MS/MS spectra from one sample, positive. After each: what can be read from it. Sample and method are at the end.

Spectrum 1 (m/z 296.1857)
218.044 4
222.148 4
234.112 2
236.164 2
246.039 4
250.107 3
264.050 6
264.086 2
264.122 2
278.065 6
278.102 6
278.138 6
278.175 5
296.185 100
Ion formula probably C16H26NO4+. This scan alone may not settle the call. RT 164 s.

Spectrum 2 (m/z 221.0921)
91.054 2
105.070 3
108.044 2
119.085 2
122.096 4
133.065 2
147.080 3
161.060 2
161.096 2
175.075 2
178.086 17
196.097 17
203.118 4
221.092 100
Ion formula probably C11H13N2O3+. Confidence 0.79. RT 169 s.
Fragment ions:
  m/z 221.092 precursor
  m/z 178.086 C10H12NO2+
  m/z 161.060 C10H9O2+
  m/z 147.080 C10H11O+
  m/z 133.065 C9H9O+
  m/z 122.096 C8H12N+
  m/z 119.085 C9H11+
  m/z 108.044 C6H6NO+
  m/z 105.070 C8H9+
  m/z 91.054 C7H7+

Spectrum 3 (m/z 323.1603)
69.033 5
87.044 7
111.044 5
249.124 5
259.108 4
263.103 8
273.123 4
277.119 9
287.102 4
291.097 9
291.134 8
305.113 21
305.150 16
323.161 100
Ion formula probably C16H23N2O5+. This scan alone may not settle the call. Confidence 0.80. RT 154 s.
Fragment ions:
  m/z 323.161 precursor
  m/z 305.150 C16H21N2O4+
  m/z 291.134 C15H19N2O4+
  m/z 277.119 C14H17N2O4+
  m/z 273.123 C15H17N2O3+
  m/z 263.103 C13H15N2O4+
  m/z 259.108 C14H15N2O3+
  m/z 249.124 C13H17N2O3+
  m/z 111.044 C6H7O2+
  m/z 87.044 C4H7O2+
  m/z 69.033 C4H5O+

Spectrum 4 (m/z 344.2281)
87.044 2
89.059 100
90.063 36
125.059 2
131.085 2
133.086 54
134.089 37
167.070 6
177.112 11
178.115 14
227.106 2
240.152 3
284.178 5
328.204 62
[M+NH4]+ of C14H30O8, probably heptaethylene glycol, OCCOCCOCCOCCOCCOCCOCCO. Class: Organooxygen compounds. Confidence 0.81. RT 179 s.
Fragment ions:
  m/z 177.112 C8H17O4+
  m/z 167.070 C9H11O3+
  m/z 133.086 C6H13O3+
  m/z 89.059 C4H9O2+
Chance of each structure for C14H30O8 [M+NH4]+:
  heptaethylene glycol, OCCOCCOCCOCCOCCOCCOCCO (0.81)
  other (0.19)

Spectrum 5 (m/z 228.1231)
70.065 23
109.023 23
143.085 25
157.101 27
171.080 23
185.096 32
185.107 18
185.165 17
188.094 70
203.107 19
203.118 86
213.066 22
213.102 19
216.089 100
Ion formula probably C11H18NO4+. This ion alone may not settle the call. Some main peaks are unassigned, so the spectrum may be mixed. RT 153 s.

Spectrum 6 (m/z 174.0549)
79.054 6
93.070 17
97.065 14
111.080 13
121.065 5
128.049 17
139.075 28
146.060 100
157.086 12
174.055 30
Tentatively 2-quinolinecarboxylic acid, O=C(O)c1ccc2ccccc2n1 or a related isomer (C10H7NO2, [M+H]+). Confidence 0.51. RT 173 s.
Fragment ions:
  m/z 174.055 precursor
  m/z 146.060 C9H8NO+
  m/z 128.049 C9H6N+
Chance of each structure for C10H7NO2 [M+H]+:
  2-quinolinecarboxylic acid, O=C(O)c1ccc2ccccc2n1 (0.45)
  other (0.55)

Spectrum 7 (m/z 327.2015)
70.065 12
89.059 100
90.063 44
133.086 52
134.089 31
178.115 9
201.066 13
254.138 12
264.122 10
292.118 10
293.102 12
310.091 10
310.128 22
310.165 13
By mass alone: 133.086 C6H13O3+, 89.059 C4H9O2+, 70.065 C4H8N+. Often a marker: 133.086 (polyethylene glycol unit), 89.059 (polyethylene glycol unit); isomers are possible. No confident formula. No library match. RT 180 s.

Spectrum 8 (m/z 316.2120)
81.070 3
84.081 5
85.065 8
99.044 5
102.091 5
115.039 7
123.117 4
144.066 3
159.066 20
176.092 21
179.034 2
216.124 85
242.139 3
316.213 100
Tentatively COC(=O)CCC(=O)OCCN1C(C)(C)CC(O)CC1(C)C (C16H29NO5, [M+H]+). Confidence 0.65. RT 151 s.
Fragment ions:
  m/z 316.213 precursor
  m/z 216.124 C10H18NO4+
  m/z 176.092 C7H14NO4+
  m/z 159.066 C7H11O4+
  m/z 123.117 C9H15+
  m/z 115.039 C5H7O3+
  m/z 102.091 C5H12NO+
  m/z 99.044 C5H7O2+
  m/z 85.065 C5H9O+
  m/z 84.081 C5H10N+
Chance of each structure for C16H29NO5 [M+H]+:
  COC(=O)CCC(=O)OCCN1C(C)(C)CC(O)CC1(C)C (0.65)
  C=C(CC(=O)OC)OOCCN1C(C)(C)CC(O)CC1(C)C (0.06)
  COC(=O)CCC(=O)OCCN1C(C)(C)CCC(O)C1(C)C (0.03)
  other (0.26)

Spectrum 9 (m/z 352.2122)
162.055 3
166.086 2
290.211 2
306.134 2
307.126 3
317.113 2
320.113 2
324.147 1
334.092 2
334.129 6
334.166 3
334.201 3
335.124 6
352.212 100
Ion formula probably C19H30NO5+. This ion alone may not settle the call. RT 167 s.

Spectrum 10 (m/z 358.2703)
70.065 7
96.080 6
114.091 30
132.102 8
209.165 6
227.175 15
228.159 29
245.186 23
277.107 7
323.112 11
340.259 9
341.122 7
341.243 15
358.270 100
Tentatively 6-[6-(6-aminohexanoylamino)hexanoylamino]hexanoic acid, NCCCCCC(=O)NCCCCCC(=O)NCCCCCC(=O)O (C18H35N3O4, [M+H]+). Confidence 0.51. RT 169 s.
Fragment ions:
  m/z 358.270 precursor
  m/z 341.243 C18H33N2O4+
  m/z 340.259 C18H34N3O3+
  m/z 245.186 C12H25N2O3+
  m/z 228.159 C12H22NO3+
  m/z 227.175 C12H23N2O2+
  m/z 209.165 C12H21N2O+
  m/z 132.102 C6H14NO2+
  m/z 114.091 C6H12NO+
  m/z 96.080 C6H10N+
  m/z 70.065 C4H8N+
Chance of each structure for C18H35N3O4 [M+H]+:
  6-[6-(6-aminohexanoylamino)hexanoylamino]hexanoic acid, NCCCCCC(=O)NCCCCCC(=O)NCCCCCC(=O)O (0.51)
  other (0.49)

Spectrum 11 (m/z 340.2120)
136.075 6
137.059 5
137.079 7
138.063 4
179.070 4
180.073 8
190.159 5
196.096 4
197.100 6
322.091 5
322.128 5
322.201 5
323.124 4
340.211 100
Neutral losses: H2O to 322.201. By mass alone: 136.075 C8H10NO+. Often a marker: 136.075 (tyrosine immonium); isomers are possible. No confident formula. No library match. RT 178 s.

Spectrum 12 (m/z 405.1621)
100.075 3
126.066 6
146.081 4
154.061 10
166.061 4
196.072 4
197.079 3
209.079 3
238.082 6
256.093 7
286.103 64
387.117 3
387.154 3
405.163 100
By mass alone: 154.061 C6H8N3O2+, 146.081 C6H12NO3+, 126.066 C5H8N3O+. Ranked ion formulas (unconfirmed): C15H25N4O9+ (89% of fragment height). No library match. RT 162 s.

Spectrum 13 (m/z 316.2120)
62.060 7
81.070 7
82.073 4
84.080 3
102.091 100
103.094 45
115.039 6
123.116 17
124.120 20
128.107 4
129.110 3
C16H30NO5+; most likely C16H29NO5 as [M+H]+. No structure assigned. Class: Fatty Acyls. Confidence 0.88. RT 174 s.
Fragment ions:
  m/z 123.116 C9H15+
  m/z 115.039 C5H7O3+
  m/z 102.091 C5H12NO+
  m/z 81.070 C6H9+
  m/z 62.060 C2H8NO+
Chance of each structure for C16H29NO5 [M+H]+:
  COC(=O)CCC(=O)OCCN1C(C)(C)CC(O)CC1(C)C (0.11)
  CC1(C)CC(OC(=O)CCCC(=O)O)CC(C)(C)N1CCO (in silico) (0.03)
  COC(=O)CCC(=O)OC1CC(C)(C)N(CCO)C(C)(C)C1 (in silico) (0.03)
  other (0.83)

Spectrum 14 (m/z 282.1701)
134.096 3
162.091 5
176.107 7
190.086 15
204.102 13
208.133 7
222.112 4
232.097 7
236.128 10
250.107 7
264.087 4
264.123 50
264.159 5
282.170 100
C15H24NO4+; most likely C15H23NO4 as [M+H]+. No structure assigned. RT 169 s.

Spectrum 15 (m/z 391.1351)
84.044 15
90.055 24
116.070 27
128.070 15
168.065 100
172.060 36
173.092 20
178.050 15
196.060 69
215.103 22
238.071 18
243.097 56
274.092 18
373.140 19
Ion formula probably C15H23N2O10+. Confidence 0.73. RT 175 s.
Fragment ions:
  m/z 274.092 C11H16NO7+
  m/z 243.097 C10H15N2O5+
  m/z 238.071 C11H12NO5+
  m/z 215.103 C9H15N2O4+
  m/z 196.060 C9H10NO4+
  m/z 178.050 C9H8NO3+
  m/z 173.092 C7H13N2O3+
  m/z 172.060 C7H10NO4+
  m/z 168.065 C8H10NO3+
  m/z 128.070 C6H10NO2+
  m/z 116.070 C5H10NO2+
  m/z 90.055 C3H8NO2+
  m/z 84.044 C4H6NO+

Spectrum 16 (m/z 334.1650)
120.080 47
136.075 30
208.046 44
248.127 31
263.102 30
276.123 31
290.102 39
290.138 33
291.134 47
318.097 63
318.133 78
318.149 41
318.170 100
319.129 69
C18H24NO5+; most likely C18H23NO5 as [M+H]+. No structure assigned. Confidence 0.85. RT 161 s.
Fragment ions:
  m/z 318.133 C17H20NO5+
  m/z 290.138 C16H20NO4+
  m/z 290.102 C15H16NO5+
  m/z 276.123 C15H18NO4+
  m/z 248.127 C14H18NO3+
  m/z 136.075 C8H10NO+
  m/z 120.080 C8H10N+

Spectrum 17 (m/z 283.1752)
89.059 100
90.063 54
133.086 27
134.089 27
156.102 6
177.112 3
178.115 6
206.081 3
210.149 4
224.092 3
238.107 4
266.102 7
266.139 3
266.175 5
Tentatively Hexaethylene glycol, OCCOCCOCCOCCOCCOCCO (C12H26O7, [M+H]+). Confidence 0.56. RT 162 s.
Fragment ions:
  m/z 133.086 C6H13O3+
  m/z 89.059 C4H9O2+
Chance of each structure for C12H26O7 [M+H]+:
  Hexaethylene glycol, OCCOCCOCCOCCOCCOCCO (0.56)
  other (0.44)

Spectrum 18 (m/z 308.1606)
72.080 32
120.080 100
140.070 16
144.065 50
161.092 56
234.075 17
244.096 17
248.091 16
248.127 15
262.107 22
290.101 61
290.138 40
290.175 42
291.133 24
Neutral losses: NH3 to 291.133. By mass alone: 161.092 C6H13N2O3+, 144.065 C6H10NO3+, 140.070 C7H10NO2+, 120.080 C8H10N+, 72.080 C4H10N+. Often a marker: 120.080 (phenylalanine immonium); isomers are possible. No confident formula. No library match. RT 160 s.

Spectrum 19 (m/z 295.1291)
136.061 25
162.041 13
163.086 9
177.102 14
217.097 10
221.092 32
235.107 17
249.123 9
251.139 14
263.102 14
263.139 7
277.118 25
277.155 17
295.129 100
C14H19N2O5+; most likely C14H18N2O5 as [M+H]+. No structure assigned. Confidence 0.87. RT 179 s.
Fragment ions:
  m/z 295.129 precursor
  m/z 277.118 C14H17N2O4+
  m/z 263.102 C13H15N2O4+
  m/z 251.139 C13H19N2O3+
  m/z 249.123 C13H17N2O3+
  m/z 235.107 C12H15N2O3+
  m/z 221.092 C11H13N2O3+
  m/z 217.097 C12H13N2O2+
  m/z 177.102 C10H13N2O+
  m/z 163.086 C9H11N2O+

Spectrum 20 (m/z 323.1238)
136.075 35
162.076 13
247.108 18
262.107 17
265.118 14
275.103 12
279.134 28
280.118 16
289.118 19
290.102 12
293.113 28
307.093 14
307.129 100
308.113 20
C15H19N2O6+; most likely C15H18N2O6 as [M+H]+. No structure assigned. This scan alone may not settle the call. Confidence 0.84. RT 152 s.
Fragment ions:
  m/z 307.093 C14H15N2O6+
  m/z 293.113 C14H17N2O5+
  m/z 280.118 C14H18NO5+
  m/z 279.134 C14H19N2O4+
  m/z 275.103 C14H15N2O4+
  m/z 265.118 C13H17N2O4+
  m/z 262.107 C14H16NO4+
  m/z 247.108 C13H15N2O3+
  m/z 162.076 C6H12NO4+
  m/z 136.075 C8H10NO+

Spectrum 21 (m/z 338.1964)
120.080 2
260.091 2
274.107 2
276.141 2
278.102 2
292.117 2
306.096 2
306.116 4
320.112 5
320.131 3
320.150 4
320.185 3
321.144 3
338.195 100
Ion formula probably C18H28NO5+. RT 168 s.

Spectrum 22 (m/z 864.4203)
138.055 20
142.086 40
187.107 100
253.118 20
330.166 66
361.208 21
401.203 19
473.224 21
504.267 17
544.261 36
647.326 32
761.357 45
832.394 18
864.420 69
C36H62N7O17+; most likely C36H61N7O17 as [M+H]+. No structure assigned. Class: Carboxylic acids and derivatives. Confidence 0.90. RT 171 s.
Fragment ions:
  m/z 864.420 precursor
  m/z 832.394 C35H58N7O16+
  m/z 544.261 C23H38N5O10+
  m/z 473.224 C20H33N4O9+
  m/z 401.203 C17H29N4O7+
  m/z 361.208 C15H29N4O6+
  m/z 253.118 C12H17N2O4+
  m/z 187.107 C8H15N2O3+
  m/z 142.086 C7H12NO2+
  m/z 138.055 C7H8NO2+

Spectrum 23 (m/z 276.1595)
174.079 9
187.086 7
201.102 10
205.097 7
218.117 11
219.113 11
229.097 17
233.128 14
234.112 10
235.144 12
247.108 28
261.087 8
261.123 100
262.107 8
Likely calcium adduct ion: CaC10H26N3O3+. Confidence 0.67. RT 152 s.

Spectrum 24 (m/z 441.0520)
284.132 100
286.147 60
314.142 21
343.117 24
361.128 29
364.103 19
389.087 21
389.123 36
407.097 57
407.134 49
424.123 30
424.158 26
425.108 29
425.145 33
Likely calcium adduct ion: CaC17H21O9S+. Confidence 0.53. RT 177 s.

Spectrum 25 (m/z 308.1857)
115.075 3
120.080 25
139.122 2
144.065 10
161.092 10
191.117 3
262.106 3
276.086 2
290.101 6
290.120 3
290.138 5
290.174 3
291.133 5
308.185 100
Ion formula probably C17H26NO4+. Confidence 0.80. RT 157 s.
Fragment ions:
  m/z 308.185 precursor
  m/z 290.174 C17H24NO3+
  m/z 144.065 C6H10NO3+
  m/z 120.080 C8H10N+
  m/z 115.075 C6H11O2+

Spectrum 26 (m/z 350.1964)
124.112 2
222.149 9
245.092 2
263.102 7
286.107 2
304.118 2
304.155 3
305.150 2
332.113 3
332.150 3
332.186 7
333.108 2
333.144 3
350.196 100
Neutral losses: H2O to 332.186, C2H6O to 304.155. By mass alone: 124.112 C8H14N+. No confident formula. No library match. RT 167 s.

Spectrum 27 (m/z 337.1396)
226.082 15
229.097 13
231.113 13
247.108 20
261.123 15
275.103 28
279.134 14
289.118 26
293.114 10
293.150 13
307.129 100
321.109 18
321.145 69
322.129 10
Ion formula C16H21N2O6+; adduct and structure open. This scan alone may not settle the call. Confidence 0.96. RT 165 s.
Fragment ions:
  m/z 307.129 C15H19N2O5+
  m/z 293.150 C15H21N2O4+
  m/z 289.118 C15H17N2O4+
  m/z 279.134 C14H19N2O4+
  m/z 275.103 C14H15N2O4+
  m/z 261.123 C14H17N2O3+
  m/z 247.108 C13H15N2O3+
  m/z 231.113 C13H15N2O2+
  m/z 229.097 C13H13N2O2+

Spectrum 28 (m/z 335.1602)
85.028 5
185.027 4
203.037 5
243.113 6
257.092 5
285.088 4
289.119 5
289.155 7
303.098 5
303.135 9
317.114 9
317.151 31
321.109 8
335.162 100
Neutral losses: CH4O to 303.135, CH2O2 to 289.155. By mass alone: 85.028 C4H5O2+. No confident formula. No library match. RT 159 s.

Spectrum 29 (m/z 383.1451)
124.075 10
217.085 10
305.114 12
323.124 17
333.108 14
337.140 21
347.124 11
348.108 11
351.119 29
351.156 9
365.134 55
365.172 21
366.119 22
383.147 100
C17H23N2O8+; most likely C17H22N2O8 as [M+H]+. No structure assigned. This scan alone may not settle the call. Confidence 0.77. RT 173 s.
Fragment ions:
  m/z 383.147 precursor
  m/z 366.119 C17H20NO8+
  m/z 365.134 C17H21N2O7+
  m/z 351.119 C16H19N2O7+
  m/z 347.124 C17H19N2O6+
  m/z 337.140 C16H21N2O6+
  m/z 333.108 C16H17N2O6+
  m/z 323.124 C15H19N2O6+
  m/z 217.085 C13H13O3+
  m/z 124.075 C7H10NO+

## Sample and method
Acquired on: Orbitrap Fusion Lumos
Preparation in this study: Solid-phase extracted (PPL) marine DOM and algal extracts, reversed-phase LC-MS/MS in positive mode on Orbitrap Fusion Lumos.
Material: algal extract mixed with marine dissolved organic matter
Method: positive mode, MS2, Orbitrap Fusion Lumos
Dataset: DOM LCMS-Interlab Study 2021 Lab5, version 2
